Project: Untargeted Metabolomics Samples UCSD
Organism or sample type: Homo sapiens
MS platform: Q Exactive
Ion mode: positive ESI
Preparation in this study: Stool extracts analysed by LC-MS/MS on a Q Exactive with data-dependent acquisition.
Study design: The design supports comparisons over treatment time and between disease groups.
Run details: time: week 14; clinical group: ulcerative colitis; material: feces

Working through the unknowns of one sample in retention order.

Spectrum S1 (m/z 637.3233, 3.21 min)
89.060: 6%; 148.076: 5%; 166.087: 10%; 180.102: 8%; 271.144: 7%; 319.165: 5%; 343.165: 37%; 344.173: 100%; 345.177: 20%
Best ion formula, uncertain: C34H45N4O8+. Another ion of the same compound would help confirm this. Confidence 0.60.
Peaks:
  344.173 = C19H24N2O4+•
  343.165 = C19H23N2O4+
  319.165 = C17H23N2O4+
  271.144 = C16H19N2O2+
  180.102 = C10H14NO2+
  166.087 = C9H12NO2+
  148.076 = C9H10NO+

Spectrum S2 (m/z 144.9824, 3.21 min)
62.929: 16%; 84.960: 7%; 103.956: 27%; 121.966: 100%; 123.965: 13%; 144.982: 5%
Likely inorganic or metal-containing ion. Confidence 0.80.

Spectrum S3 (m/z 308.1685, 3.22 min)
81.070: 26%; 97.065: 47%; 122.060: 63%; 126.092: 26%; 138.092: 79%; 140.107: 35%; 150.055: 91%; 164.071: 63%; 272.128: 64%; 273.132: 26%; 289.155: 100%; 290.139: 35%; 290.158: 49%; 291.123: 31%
Low-mass fragments fit 140.107 C8H14NO+, 138.092 C8H12NO+, 126.092 C7H12NO+, 122.060 C7H8NO+, 97.065 C6H9O+, 81.070 C6H9+.

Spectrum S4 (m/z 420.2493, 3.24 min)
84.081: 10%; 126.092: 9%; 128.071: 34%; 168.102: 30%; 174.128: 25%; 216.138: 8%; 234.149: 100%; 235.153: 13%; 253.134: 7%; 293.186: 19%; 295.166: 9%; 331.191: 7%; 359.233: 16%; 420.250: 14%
Best ion formula, uncertain: C22H34N3O5+. Confidence 0.76.
Peaks:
  420.250 = precursor
  359.233 = C21H31N2O3+
  331.191 = C20H27O4+
  295.166 = C15H23N2O4+
  293.186 = C16H25N2O3+
  234.149 = C14H20NO2+
  216.138 = C14H18NO+
  174.128 = C12H16N+
  168.102 = C9H14NO2+
  128.071 = C6H10NO2+
  126.092 = C7H12NO+
  84.081 = C5H10N+

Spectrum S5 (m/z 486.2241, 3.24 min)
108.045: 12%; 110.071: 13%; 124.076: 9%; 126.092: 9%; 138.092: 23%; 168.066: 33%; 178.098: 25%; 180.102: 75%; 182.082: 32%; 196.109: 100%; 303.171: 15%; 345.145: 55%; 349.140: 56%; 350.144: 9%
Ranked ion formulas (unconfirmed): C25H32N3O7+ 0.51. The first would be C25H31N3O7 as [M+H]+. Assuming C25H32N3O7+: assigned ions: 349.140 C17H21N2O6+, 345.145 C18H21N2O5+, 303.171 C17H23N2O3+, 196.109 C9H14N3O2+, 182.082 C9H12NO3+, 180.102 C10H14NO2+, 178.098 C9H12N3O+, 168.066 C8H10NO3+, 138.092 C8H12NO+, 126.092 C7H12NO+, 124.076 C7H10NO+, 110.071 C5H8N3+, 108.045 C6H6NO+.

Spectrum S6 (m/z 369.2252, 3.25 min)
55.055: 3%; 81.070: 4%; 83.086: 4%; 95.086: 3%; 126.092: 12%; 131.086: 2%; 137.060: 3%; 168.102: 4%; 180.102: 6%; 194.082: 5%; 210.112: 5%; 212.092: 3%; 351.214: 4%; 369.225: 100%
Neutral losses: H2O to 351.214. Low-mass fragments fit 137.060 C8H9O2+, 131.086 C10H11+, 126.092 C7H12NO+, 95.086 C7H11+, 83.086 C6H11+, 81.070 C6H9+, 55.055 C4H7+.

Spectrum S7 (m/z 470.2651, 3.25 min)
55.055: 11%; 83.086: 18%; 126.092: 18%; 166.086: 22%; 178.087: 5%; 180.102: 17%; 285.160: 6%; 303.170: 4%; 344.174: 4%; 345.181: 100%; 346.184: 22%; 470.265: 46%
Best ion formula, uncertain: C26H36N3O5+. May be an in-source fragment. Confidence 0.88.
Peaks:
  470.265 = precursor
  345.181 = C19H25N2O4+
  303.170 = C17H23N2O3+
  285.160 = C17H21N2O2+
  180.102 = C10H14NO2+
  178.087 = C10H12NO2+
  166.086 = C9H12NO2+
  126.092 = C7H12NO+
  83.086 = C6H11+
  55.055 = C4H7+

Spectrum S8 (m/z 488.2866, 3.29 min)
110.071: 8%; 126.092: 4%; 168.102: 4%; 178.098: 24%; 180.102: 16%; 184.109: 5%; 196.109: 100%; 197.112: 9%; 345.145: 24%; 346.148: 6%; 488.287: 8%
Ranked ion formulas (unconfirmed): C25H38N5O5+ 0.13. Low-mass fragments fit 110.071 C5H8N3+.

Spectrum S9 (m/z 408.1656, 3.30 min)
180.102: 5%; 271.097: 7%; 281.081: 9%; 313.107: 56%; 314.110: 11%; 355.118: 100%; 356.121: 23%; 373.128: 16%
Tentatively COc1cc(CCC(=O)O)cc(-c2cc(CCC(=O)O)cc(OC)c2O)c1O (C20H22O8, [M+NH4]+). Class: Phenylpropanoic acids. Confidence 0.64.
Peaks:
  373.128 = C20H21O7+
  355.118 = C20H19O6+
  313.107 = C18H17O5+
  281.081 = C17H13O4+
  271.097 = C16H15O4+
  180.102 = C10H14NO2+
Possible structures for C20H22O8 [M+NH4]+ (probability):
  COc1cc(CCC(=O)O)cc(-c2cc(CCC(=O)O)cc(OC)c2O)c1O, p=0.64
  something else, p=0.36

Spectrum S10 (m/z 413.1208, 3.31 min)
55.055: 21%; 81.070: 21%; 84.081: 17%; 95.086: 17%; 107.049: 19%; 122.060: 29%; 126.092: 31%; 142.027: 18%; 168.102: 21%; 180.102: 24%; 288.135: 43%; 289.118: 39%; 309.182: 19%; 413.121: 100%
Low-mass fragments fit 126.092 C7H12NO+, 122.060 C7H8NO+, 107.049 C7H7O+, 95.086 C7H11+, 84.081 C5H10N+, 81.070 C6H9+, 55.055 C4H7+.

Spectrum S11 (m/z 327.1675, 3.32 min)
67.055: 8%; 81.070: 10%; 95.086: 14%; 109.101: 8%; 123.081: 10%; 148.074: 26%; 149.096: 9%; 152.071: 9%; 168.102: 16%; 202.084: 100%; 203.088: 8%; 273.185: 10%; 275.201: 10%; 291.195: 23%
Low-mass fragments fit 152.071 C8H10NO2+, 149.096 C10H13O+, 123.081 C8H11O+, 109.101 C8H13+, 95.086 C7H11+, 81.070 C6H9+, 67.055 C5H7+.

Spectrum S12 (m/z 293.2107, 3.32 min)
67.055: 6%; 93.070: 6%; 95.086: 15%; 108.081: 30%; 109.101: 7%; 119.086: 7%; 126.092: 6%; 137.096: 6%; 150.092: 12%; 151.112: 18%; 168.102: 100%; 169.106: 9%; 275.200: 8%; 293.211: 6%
Best ion formula, uncertain: C18H29O3+. This scan alone may not settle the call. Some main peaks are unassigned, so the spectrum may be mixed.

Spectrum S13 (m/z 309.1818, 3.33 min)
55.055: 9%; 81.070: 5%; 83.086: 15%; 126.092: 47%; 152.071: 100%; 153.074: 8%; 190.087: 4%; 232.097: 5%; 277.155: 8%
Ranked ion formulas (unconfirmed): C16H25N2O4+ 0.14. Low-mass fragments fit 152.071 C8H10NO2+, 126.092 C7H12NO+, 83.086 C6H11+, 55.055 C4H7+.

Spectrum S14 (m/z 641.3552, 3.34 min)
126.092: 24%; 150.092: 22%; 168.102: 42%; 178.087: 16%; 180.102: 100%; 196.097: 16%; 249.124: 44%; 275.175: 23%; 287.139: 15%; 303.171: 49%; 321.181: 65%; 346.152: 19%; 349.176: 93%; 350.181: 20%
Best ion formula, uncertain: C34H49N4O8+. Another ion of the same compound would help confirm this. Confidence 0.89.
Peaks:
  349.176 = C18H25N2O5+
  346.152 = C18H22N2O5+•
  321.181 = C17H25N2O4+
  303.171 = C17H23N2O3+
  287.139 = C16H19N2O3+
  275.175 = C16H23N2O2+
  249.124 = C13H17N2O3+
  196.097 = C10H14NO3+
  180.102 = C10H14NO2+
  178.087 = C10H12NO2+
  168.102 = C9H14NO2+
  150.092 = C9H12NO+
  126.092 = C7H12NO+

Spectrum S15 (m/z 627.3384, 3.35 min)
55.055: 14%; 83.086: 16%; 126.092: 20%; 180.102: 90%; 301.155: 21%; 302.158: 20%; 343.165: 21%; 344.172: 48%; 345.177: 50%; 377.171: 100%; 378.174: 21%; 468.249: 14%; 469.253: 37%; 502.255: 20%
Likely formula C33H46N4O8 ([M+H]+, ion C33H47N4O8+). Confidence 0.77.
Peaks:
  502.255 = C26H36N3O7+
  468.249 = C26H34N3O5+
  377.171 = C19H25N2O6+
  345.177 = C14H25N4O6+
  344.172 = C16H26NO7+
  343.165 = C19H23N2O4+
  302.158 = C12H22N4O5+•
  301.155 = C17H21N2O3+
  180.102 = C10H14NO2+
  126.092 = C7H12NO+
  83.086 = C6H11+
  55.055 = C4H7+
